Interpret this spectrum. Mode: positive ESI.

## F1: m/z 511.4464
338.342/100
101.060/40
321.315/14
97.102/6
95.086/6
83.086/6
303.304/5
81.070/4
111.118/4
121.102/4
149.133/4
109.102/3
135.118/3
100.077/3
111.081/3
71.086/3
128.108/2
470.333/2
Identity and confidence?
Best ion formula, uncertain: C30H59N2O4+. Confidence 0.60. Elutes at 929 s.
Peak formulas, by exact mass: 81.070 = C6H9+ | 83.086 = C6H11+ | 95.086 = C7H11+ | 97.102 = C7H13+ | 101.060 = C5H9O2+ | 321.315 = C22H41O+ | 338.342 = C22H44NO+

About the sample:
Source given for the study: Streptomyces
Mass spectrometer: Q Exactive
Genotype: wild type
Extract: methanol
Data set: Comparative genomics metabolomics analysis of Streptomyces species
